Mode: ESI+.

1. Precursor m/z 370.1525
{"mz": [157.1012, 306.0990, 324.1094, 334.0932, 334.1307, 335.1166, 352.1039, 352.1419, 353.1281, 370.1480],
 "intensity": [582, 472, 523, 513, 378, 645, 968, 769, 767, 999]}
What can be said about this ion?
Neutral losses: H2O to 352.1419, H2O + NH3 to 335.1166, 2 H2O to 334.1307. By mass alone: 157.1012 C12H13+. Elutes at 136 s.

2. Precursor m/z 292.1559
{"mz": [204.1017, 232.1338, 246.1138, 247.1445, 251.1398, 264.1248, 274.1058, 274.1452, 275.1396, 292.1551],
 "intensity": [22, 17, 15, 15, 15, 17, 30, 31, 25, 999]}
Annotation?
Likely calcium adduct ion: CaC13H27NO2Na+. Confidence 0.55. Elutes at 138 s.

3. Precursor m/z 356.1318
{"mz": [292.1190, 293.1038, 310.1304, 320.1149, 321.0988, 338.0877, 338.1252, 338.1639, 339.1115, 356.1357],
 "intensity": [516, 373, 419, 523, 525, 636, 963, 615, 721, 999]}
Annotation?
Unknown. Elutes at 138 s.

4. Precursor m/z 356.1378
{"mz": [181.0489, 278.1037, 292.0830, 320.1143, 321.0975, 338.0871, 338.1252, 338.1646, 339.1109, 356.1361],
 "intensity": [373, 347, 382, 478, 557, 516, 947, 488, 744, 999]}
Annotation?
Neutral losses: NH3 to 339.1109. Elutes at 139 s.

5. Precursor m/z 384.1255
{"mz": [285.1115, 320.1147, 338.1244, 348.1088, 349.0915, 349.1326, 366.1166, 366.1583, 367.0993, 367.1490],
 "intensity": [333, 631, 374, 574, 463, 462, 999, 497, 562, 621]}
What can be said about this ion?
Neutral losses: NH3 to 367.0993. Elutes at 139 s.

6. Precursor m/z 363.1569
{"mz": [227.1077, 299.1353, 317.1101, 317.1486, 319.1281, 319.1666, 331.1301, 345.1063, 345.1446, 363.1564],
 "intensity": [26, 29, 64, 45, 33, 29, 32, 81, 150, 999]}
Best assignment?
Neutral losses: CH4O to 331.1301, CO2 to 319.1666. Elutes at 139 s.

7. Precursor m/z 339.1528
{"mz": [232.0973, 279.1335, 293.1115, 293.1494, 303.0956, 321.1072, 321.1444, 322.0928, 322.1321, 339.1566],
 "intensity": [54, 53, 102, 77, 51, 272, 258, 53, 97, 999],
 "ann": ["C13H14NO3+ loss of C3H9NO3", "C14H19N2O4+ loss of C2H4O2", "", "C15H21N2O4+ loss of CH2O2", "", "", "C16H21N2O5+ loss of H2O", "", "", "C16H23N2O6+ (precursor)"]}
Identity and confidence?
The ion is C16H23N2O6+. Confidence 0.94. Elutes at 140 s.
Possible structures for C16H22N2O6 [M+H]+ (probability): Pyriferine b, C=C1CCC(OC)C(=O)C1=C(O)C1(C)NC(=O)CCC(N)C(=O)O1 (0.13); not listed (0.87)

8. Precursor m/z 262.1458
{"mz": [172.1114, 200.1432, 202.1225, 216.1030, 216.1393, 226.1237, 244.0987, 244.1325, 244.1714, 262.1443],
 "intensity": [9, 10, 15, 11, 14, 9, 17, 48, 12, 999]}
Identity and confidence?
Neutral losses: 2 H2O to 226.1237, C2H6O to 216.1030. Elutes at 142 s.

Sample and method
Source given for the study: environmental samples
Instrument: Q Exactive
Sample: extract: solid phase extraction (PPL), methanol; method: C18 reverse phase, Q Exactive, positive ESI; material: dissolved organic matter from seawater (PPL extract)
Project: Lab ETNP 2017 and 2018
MassIVE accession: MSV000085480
